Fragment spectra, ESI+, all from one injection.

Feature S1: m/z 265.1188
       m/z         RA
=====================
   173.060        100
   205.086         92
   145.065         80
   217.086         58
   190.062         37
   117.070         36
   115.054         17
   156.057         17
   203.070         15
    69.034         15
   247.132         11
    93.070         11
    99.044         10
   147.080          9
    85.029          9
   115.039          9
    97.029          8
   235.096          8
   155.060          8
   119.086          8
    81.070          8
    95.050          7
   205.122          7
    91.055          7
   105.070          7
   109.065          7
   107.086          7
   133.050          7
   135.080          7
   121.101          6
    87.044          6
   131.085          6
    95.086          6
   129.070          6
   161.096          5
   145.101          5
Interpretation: Likely formula C13H16N2O4 ([M+H]+, ion C13H17N2O4+). It comes off at 4.0 min.
Fragment ions: 205.086 C12H13O3+ | 203.070 C12H11O3+ | 190.062 C11H10O3+• | 173.060 C11H9O2+ | 161.096 C11H13O+ | 156.057 C11H8O+• | 155.060 C10H7N2+ | 147.080 C10H11O+ | 145.101 C11H13+ | 145.065 C10H9O+ | 135.080 C9H11O+ | 133.050 C5H9O4+ | 131.085 C10H11+ | 129.070 C10H9+ | 121.101 C9H13+ | 119.086 C9H11+ | 117.070 C9H9+ | 115.054 C9H7+ | 115.039 C5H7O3+ | 109.065 C7H9O+ | 107.086 C8H11+ | 105.070 C8H9+ | 99.044 C5H7O2+ | 97.029 C5H5O2+ | 95.086 C7H11+ | 95.050 C6H7O+ | 93.070 C7H9+ | 91.055 C7H7+ | 87.044 C4H7O2+ | 85.029 C4H5O2+ | 81.070 C6H9+ | 69.034 C4H5O+

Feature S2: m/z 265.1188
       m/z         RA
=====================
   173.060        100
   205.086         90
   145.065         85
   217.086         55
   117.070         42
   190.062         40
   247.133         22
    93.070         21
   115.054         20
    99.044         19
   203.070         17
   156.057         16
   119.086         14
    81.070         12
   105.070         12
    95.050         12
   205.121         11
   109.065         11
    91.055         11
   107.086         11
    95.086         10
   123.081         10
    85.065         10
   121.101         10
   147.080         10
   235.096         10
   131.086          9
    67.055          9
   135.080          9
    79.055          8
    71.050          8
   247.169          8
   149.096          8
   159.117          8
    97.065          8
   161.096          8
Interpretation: Tentative composition C13H17N2O4+. It comes off at 4.0 min.
Fragment ions: 205.086 C12H13O3+ | 203.070 C12H11O3+ | 190.062 C11H10O3+• | 173.060 C11H9O2+ | 161.096 C11H13O+ | 159.117 C12H15+ | 156.057 C11H8O+• | 149.096 C10H13O+ | 147.080 C10H11O+ | 145.065 C10H9O+ | 135.080 C9H11O+ | 131.086 C10H11+ | 123.081 C8H11O+ | 121.101 C9H13+ | 119.086 C9H11+ | 117.070 C9H9+ | 115.054 C9H7+ | 109.065 C7H9O+ | 107.086 C8H11+ | 105.070 C8H9+ | 99.044 C5H7O2+ | 97.065 C6H9O+ | 95.086 C7H11+ | 95.050 C6H7O+ | 93.070 C7H9+ | 91.055 C7H7+ | 85.065 C5H9O+ | 81.070 C6H9+ | 79.055 C6H7+ | 71.050 C4H7O+ | 67.055 C5H7+

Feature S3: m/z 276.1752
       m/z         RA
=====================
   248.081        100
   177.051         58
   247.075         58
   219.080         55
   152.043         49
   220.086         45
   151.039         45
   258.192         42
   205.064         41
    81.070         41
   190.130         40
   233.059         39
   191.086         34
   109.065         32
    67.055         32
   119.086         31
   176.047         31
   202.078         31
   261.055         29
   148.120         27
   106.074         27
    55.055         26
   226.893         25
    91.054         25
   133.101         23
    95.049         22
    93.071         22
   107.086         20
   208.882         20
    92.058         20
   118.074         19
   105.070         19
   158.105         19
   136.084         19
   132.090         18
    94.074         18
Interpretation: Tentative composition C20H22N+. This scan alone may not settle the call. It comes off at 4.0 min.

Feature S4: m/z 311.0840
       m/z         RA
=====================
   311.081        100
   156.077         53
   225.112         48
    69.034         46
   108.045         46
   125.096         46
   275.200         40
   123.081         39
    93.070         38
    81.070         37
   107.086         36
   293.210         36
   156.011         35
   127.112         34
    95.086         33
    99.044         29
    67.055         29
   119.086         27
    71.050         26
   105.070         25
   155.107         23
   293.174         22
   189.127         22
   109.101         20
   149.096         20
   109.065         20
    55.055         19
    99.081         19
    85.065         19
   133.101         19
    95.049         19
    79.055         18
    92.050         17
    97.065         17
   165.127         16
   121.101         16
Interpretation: Likely Sulfadimethoxine, COc1cc(NS(=O)(=O)c2ccc(N)cc2)nc(OC)n1 or a close isomer (C12H14N4O4S, [M+H]+). Class: Benzene and substituted derivatives. This scan alone may not settle the call. It comes off at 4.1 min.
Fragment ions: 311.081 precursor | 225.112 C10H15N3O3+• | 189.127 C11H15N3+• | 165.127 C9H15N3+• | 156.077 C6H10N3O2+ | 156.011 C6H6NO2S+ | 155.107 C9H15O2+ | 149.096 C10H13O+ | 133.101 C10H13+ | 125.096 C8H13O+ | 123.081 C8H11O+ | 121.101 C9H13+ | 119.086 C9H11+ | 109.101 C8H13+ | 109.065 C7H9O+ | 108.045 C6H6NO+ | 107.086 C8H11+ | 105.070 C8H9+ | 99.081 C6H11O+ | 99.044 C5H7O2+ | 97.065 C6H9O+ | 95.086 C7H11+ | 95.049 C6H7O+ | 93.070 C7H9+ | 92.050 C6H6N+ | 85.065 C5H9O+ | 81.070 C6H9+ | 79.055 C6H7+ | 71.050 C4H7O+ | 69.034 C4H5O+ | 67.055 C5H7+ | 55.055 C4H7+
Candidates for C12H14N4O4S [M+H]+, with the chance of each: Sulfadimethoxine, COc1cc(NS(=O)(=O)c2ccc(N)cc2)nc(OC)n1 (39%) | Sulfadoxine, COc1ncnc(NS(=O)(=O)c2ccc(N)cc2)c1OC (8%) | sulphamoprine, COc1cc(OC)nc(NS(=O)(=O)c2ccc(N)cc2)n1 (6%) | other (47%)

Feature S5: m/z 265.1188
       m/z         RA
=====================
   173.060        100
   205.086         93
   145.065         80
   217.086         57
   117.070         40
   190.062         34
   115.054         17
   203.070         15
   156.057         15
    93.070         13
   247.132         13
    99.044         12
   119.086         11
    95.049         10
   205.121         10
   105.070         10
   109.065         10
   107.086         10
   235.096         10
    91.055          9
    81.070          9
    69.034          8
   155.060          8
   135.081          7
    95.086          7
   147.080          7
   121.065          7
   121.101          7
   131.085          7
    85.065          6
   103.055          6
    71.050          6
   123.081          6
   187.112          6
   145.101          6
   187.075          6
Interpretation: Likely formula C13H16N2O4 ([M+H]+, ion C13H17N2O4+). It comes off at 4.0 min.
Fragment ions: 205.086 C12H13O3+ | 203.070 C12H11O3+ | 190.062 C11H10O3+• | 187.075 C12H11O2+ | 173.060 C11H9O2+ | 156.057 C11H8O+• | 155.060 C10H7N2+ | 147.080 C10H11O+ | 145.101 C11H13+ | 145.065 C10H9O+ | 135.081 C9H11O+ | 131.085 C10H11+ | 123.081 C8H11O+ | 121.101 C9H13+ | 121.065 C8H9O+ | 119.086 C9H11+ | 117.070 C9H9+ | 115.054 C9H7+ | 109.065 C7H9O+ | 107.086 C8H11+ | 105.070 C8H9+ | 103.055 C8H7+ | 99.044 C5H7O2+ | 95.086 C7H11+ | 95.049 C6H7O+ | 93.070 C7H9+ | 91.055 C7H7+ | 85.065 C5H9O+ | 81.070 C6H9+ | 71.050 C4H7O+ | 69.034 C4H5O+

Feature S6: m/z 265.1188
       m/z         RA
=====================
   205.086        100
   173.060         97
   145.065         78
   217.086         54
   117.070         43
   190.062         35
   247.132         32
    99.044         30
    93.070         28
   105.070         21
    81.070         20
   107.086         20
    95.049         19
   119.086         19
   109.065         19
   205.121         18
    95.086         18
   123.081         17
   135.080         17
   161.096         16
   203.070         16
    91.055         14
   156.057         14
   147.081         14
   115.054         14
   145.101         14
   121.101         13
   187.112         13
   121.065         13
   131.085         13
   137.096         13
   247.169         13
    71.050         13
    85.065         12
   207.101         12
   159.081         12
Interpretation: Tentative composition C13H17N2O4+. It comes off at 4.1 min.
Fragment ions: 207.101 C12H15O3+ | 205.086 C12H13O3+ | 203.070 C12H11O3+ | 190.062 C11H10O3+• | 173.060 C11H9O2+ | 161.096 C11H13O+ | 159.081 C11H11O+ | 156.057 C11H8O+• | 147.081 C10H11O+ | 145.101 C11H13+ | 145.065 C10H9O+ | 137.096 C9H13O+ | 135.080 C9H11O+ | 131.085 C10H11+ | 123.081 C8H11O+ | 121.101 C9H13+ | 121.065 C8H9O+ | 119.086 C9H11+ | 117.070 C9H9+ | 115.054 C9H7+ | 109.065 C7H9O+ | 107.086 C8H11+ | 105.070 C8H9+ | 99.044 C5H7O2+ | 95.086 C7H11+ | 95.049 C6H7O+ | 93.070 C7H9+ | 91.055 C7H7+ | 85.065 C5H9O+ | 81.070 C6H9+ | 71.050 C4H7O+

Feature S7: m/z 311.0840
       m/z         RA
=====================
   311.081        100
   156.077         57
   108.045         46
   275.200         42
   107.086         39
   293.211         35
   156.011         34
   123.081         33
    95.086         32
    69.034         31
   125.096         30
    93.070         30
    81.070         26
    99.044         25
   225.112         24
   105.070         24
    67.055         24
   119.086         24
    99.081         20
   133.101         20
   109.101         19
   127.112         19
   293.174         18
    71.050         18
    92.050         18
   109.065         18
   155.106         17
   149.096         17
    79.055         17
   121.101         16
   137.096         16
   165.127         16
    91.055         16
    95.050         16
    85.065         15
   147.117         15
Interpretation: Likely Sulfadimethoxine, COc1cc(NS(=O)(=O)c2ccc(N)cc2)nc(OC)n1 or a close isomer (C12H14N4O4S, [M+H]+). Class: Benzene and substituted derivatives. This scan alone may not settle the call. It comes off at 4.0 min.
Fragment ions: 311.081 precursor | 225.112 C10H15N3O3+• | 165.127 C9H15N3+• | 156.077 C6H10N3O2+ | 156.011 C6H6NO2S+ | 155.106 C9H15O2+ | 149.096 C10H13O+ | 137.096 C9H13O+ | 133.101 C10H13+ | 125.096 C8H13O+ | 123.081 C8H11O+ | 121.101 C9H13+ | 119.086 C9H11+ | 109.101 C8H13+ | 109.065 C7H9O+ | 108.045 C6H6NO+ | 107.086 C8H11+ | 105.070 C8H9+ | 99.081 C6H11O+ | 99.044 C5H7O2+ | 95.086 C7H11+ | 95.050 C6H7O+ | 93.070 C7H9+ | 92.050 C6H6N+ | 91.055 C7H7+ | 85.065 C5H9O+ | 81.070 C6H9+ | 79.055 C6H7+ | 71.050 C4H7O+ | 69.034 C4H5O+ | 67.055 C5H7+
Candidates for C12H14N4O4S [M+H]+, with the chance of each: Sulfadimethoxine, COc1cc(NS(=O)(=O)c2ccc(N)cc2)nc(OC)n1 (39%) | Sulfadoxine, COc1ncnc(NS(=O)(=O)c2ccc(N)cc2)c1OC (8%) | sulphamoprine, COc1cc(OC)nc(NS(=O)(=O)c2ccc(N)cc2)n1 (6%) | other (47%)

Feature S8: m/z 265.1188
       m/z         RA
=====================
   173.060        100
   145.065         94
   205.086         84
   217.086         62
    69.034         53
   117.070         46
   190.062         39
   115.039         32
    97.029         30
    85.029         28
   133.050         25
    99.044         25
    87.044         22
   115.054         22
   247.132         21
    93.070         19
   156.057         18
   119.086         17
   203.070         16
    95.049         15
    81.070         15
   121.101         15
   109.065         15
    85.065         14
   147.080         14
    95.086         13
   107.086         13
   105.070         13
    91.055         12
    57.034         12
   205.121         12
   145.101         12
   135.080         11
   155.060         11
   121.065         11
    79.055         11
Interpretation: Tentative composition C13H17N2O4+. It comes off at 4.0 min.
Fragment ions: 205.086 C12H13O3+ | 203.070 C12H11O3+ | 190.062 C11H10O3+• | 173.060 C11H9O2+ | 156.057 C11H8O+• | 155.060 C10H7N2+ | 147.080 C10H11O+ | 145.101 C11H13+ | 145.065 C10H9O+ | 135.080 C9H11O+ | 133.050 C5H9O4+ | 121.101 C9H13+ | 121.065 C8H9O+ | 119.086 C9H11+ | 117.070 C9H9+ | 115.054 C9H7+ | 115.039 C5H7O3+ | 109.065 C7H9O+ | 107.086 C8H11+ | 105.070 C8H9+ | 99.044 C5H7O2+ | 97.029 C5H5O2+ | 95.086 C7H11+ | 95.049 C6H7O+ | 93.070 C7H9+ | 91.055 C7H7+ | 87.044 C4H7O2+ | 85.065 C5H9O+ | 85.029 C4H5O2+ | 81.070 C6H9+ | 79.055 C6H7+ | 69.034 C4H5O+ | 57.034 C3H5O+

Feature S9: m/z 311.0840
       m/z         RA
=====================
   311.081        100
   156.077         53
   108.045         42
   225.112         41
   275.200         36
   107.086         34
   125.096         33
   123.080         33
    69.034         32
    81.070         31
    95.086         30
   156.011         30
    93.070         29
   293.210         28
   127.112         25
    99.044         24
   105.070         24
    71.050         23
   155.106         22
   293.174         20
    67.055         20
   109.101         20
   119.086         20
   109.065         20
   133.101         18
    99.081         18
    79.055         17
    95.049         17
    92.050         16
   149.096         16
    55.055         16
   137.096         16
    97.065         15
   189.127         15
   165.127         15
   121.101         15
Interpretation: Likely Sulfadimethoxine, COc1cc(NS(=O)(=O)c2ccc(N)cc2)nc(OC)n1 or a close isomer (C12H14N4O4S, [M+H]+). Class: Benzene and substituted derivatives. This scan alone may not settle the call. It comes off at 4.1 min.
Fragment ions: 311.081 precursor | 225.112 C10H15N3O3+• | 189.127 C11H15N3+• | 165.127 C9H15N3+• | 156.077 C6H10N3O2+ | 156.011 C6H6NO2S+ | 155.106 C9H15O2+ | 149.096 C10H13O+ | 137.096 C9H13O+ | 133.101 C10H13+ | 125.096 C8H13O+ | 123.080 C8H11O+ | 121.101 C9H13+ | 119.086 C9H11+ | 109.101 C8H13+ | 109.065 C7H9O+ | 108.045 C6H6NO+ | 107.086 C8H11+ | 105.070 C8H9+ | 99.081 C6H11O+ | 99.044 C5H7O2+ | 97.065 C6H9O+ | 95.086 C7H11+ | 95.049 C6H7O+ | 93.070 C7H9+ | 92.050 C6H6N+ | 81.070 C6H9+ | 79.055 C6H7+ | 71.050 C4H7O+ | 69.034 C4H5O+ | 67.055 C5H7+ | 55.055 C4H7+
Candidates for C12H14N4O4S [M+H]+, with the chance of each: Sulfadimethoxine, COc1cc(NS(=O)(=O)c2ccc(N)cc2)nc(OC)n1 (39%) | Sulfadoxine, COc1ncnc(NS(=O)(=O)c2ccc(N)cc2)c1OC (8%) | sulphamoprine, COc1cc(OC)nc(NS(=O)(=O)c2ccc(N)cc2)n1 (6%) | other (47%)

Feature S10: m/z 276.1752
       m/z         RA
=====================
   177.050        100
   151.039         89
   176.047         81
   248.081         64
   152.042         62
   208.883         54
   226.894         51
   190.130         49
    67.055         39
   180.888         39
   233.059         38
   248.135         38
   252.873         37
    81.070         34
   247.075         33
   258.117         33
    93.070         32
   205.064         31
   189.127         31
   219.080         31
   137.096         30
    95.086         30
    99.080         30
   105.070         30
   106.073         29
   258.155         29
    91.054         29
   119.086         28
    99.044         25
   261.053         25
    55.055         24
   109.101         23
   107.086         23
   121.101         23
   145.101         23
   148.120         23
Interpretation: Tentative composition C20H22N+. This scan alone may not settle the call. It comes off at 4.0 min.

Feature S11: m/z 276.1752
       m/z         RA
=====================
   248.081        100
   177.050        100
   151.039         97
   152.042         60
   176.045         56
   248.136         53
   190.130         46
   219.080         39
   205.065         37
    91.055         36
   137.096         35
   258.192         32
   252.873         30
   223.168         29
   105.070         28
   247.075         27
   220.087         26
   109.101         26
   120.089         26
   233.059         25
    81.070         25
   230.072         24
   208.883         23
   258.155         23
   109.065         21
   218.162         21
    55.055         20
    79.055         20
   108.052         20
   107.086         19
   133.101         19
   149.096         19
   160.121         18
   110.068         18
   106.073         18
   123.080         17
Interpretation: Tentative composition C20H22N+. This scan alone may not settle the call. It comes off at 4.0 min.

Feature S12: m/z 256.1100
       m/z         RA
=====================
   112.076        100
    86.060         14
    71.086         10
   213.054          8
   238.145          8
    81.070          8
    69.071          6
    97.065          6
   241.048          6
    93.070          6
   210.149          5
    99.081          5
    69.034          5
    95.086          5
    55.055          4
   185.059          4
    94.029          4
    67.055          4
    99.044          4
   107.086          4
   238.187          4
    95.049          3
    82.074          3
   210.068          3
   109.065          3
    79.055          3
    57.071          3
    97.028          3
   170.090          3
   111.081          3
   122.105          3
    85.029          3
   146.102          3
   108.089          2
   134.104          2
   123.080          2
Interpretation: Tentative composition C13H19ClNO2+. The call may need more than this one scan. It comes off at 4.0 min.
Fragment ions: 112.076 C6H10NO+ | 99.081 C6H11O+ | 97.065 C6H9O+ | 95.086 C7H11+ | 93.070 C7H9+ | 86.060 C4H8NO+ | 81.070 C6H9+ | 71.086 C5H11+ | 69.071 C5H9+ | 69.034 C4H5O+ | 55.055 C4H7+
Candidates for C13H18ClNO2 [M+H]+, with the chance of each: Radafaxine, CC1NC(C)(C)COC1(O)c1cccc(Cl)c1 (17%) | hydroxybupropion, CC(NC(C)(C)CO)C(=O)c1cccc(Cl)c1 (3%) | 2-(4-chlorophenyl)-3,5,5-trimethylmorpholin-2-ol, CC1NC(C)(C)COC1(O)c1ccc(Cl)cc1 (3%) | other (77%)

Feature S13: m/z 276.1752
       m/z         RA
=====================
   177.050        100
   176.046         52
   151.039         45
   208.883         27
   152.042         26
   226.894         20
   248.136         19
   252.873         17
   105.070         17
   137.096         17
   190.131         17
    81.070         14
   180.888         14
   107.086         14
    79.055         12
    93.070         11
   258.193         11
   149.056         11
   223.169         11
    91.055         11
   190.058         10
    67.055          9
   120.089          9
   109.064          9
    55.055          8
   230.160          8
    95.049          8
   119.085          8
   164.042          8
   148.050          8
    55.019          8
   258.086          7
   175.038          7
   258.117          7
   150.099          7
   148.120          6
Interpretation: Tentative composition C20H22N+. This scan alone may not settle the call. It comes off at 4.1 min.

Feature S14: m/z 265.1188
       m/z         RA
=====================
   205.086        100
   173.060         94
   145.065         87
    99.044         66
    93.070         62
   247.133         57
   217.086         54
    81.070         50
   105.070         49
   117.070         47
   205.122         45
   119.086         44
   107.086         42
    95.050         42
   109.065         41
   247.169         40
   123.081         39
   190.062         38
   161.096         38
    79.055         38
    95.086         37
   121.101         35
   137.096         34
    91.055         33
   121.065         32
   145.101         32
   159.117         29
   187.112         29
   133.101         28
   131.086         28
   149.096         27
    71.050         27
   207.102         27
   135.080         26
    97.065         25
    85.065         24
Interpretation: Tentative composition C13H17N2O4+. It comes off at 4.1 min.
Fragment ions: 207.102 C12H15O3+ | 205.086 C12H13O3+ | 190.062 C11H10O3+• | 173.060 C11H9O2+ | 161.096 C11H13O+ | 159.117 C12H15+ | 149.096 C10H13O+ | 145.101 C11H13+ | 145.065 C10H9O+ | 137.096 C9H13O+ | 135.080 C9H11O+ | 133.101 C10H13+ | 131.086 C10H11+ | 123.081 C8H11O+ | 121.101 C9H13+ | 121.065 C8H9O+ | 119.086 C9H11+ | 117.070 C9H9+ | 109.065 C7H9O+ | 107.086 C8H11+ | 105.070 C8H9+ | 99.044 C5H7O2+ | 97.065 C6H9O+ | 95.086 C7H11+ | 95.050 C6H7O+ | 93.070 C7H9+ | 91.055 C7H7+ | 85.065 C5H9O+ | 81.070 C6H9+ | 79.055 C6H7+ | 71.050 C4H7O+

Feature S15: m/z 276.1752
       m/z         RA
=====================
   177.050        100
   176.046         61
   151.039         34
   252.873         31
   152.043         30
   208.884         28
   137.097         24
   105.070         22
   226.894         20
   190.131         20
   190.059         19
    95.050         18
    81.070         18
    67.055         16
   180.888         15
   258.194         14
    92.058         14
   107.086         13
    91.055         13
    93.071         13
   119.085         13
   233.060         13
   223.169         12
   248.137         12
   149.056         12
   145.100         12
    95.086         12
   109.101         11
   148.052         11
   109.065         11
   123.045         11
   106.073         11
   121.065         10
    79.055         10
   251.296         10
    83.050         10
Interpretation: Tentative composition C20H22N+. This scan alone may not settle the call. It comes off at 4.1 min.

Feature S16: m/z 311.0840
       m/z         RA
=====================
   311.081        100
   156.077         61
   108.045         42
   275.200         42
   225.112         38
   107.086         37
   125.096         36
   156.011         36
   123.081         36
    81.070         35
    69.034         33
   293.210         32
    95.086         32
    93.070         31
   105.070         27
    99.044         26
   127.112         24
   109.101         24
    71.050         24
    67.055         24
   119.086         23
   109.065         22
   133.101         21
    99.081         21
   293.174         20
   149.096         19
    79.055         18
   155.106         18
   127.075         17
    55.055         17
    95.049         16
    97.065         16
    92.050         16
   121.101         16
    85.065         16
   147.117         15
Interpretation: Likely Sulfadimethoxine, COc1cc(NS(=O)(=O)c2ccc(N)cc2)nc(OC)n1 or a close isomer (C12H14N4O4S, [M+H]+). Class: Benzene and substituted derivatives. This scan alone may not settle the call. It comes off at 4.0 min.
Fragment ions: 311.081 precursor | 225.112 C10H15N3O3+• | 156.077 C6H10N3O2+ | 156.011 C6H6NO2S+ | 155.106 C9H15O2+ | 149.096 C10H13O+ | 133.101 C10H13+ | 127.075 C7H11O2+ | 125.096 C8H13O+ | 123.081 C8H11O+ | 121.101 C9H13+ | 119.086 C9H11+ | 109.101 C8H13+ | 109.065 C7H9O+ | 108.045 C6H6NO+ | 107.086 C8H11+ | 105.070 C8H9+ | 99.081 C6H11O+ | 99.044 C5H7O2+ | 97.065 C6H9O+ | 95.086 C7H11+ | 95.049 C6H7O+ | 93.070 C7H9+ | 92.050 C6H6N+ | 85.065 C5H9O+ | 81.070 C6H9+ | 79.055 C6H7+ | 71.050 C4H7O+ | 69.034 C4H5O+ | 67.055 C5H7+ | 55.055 C4H7+
Candidates for C12H14N4O4S [M+H]+, with the chance of each: Sulfadimethoxine, COc1cc(NS(=O)(=O)c2ccc(N)cc2)nc(OC)n1 (39%) | Sulfadoxine, COc1ncnc(NS(=O)(=O)c2ccc(N)cc2)c1OC (8%) | sulphamoprine, COc1cc(OC)nc(NS(=O)(=O)c2ccc(N)cc2)n1 (6%) | other (47%)

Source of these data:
Source given for the study: chemicals
MS platform: Q Exactive Plus
Time: 10080 min
Dose: 0.05 uM
Setting: Metal surface
Material: cyclobenzaprine
Title: Swabbing Project Massive Documents data
Tags: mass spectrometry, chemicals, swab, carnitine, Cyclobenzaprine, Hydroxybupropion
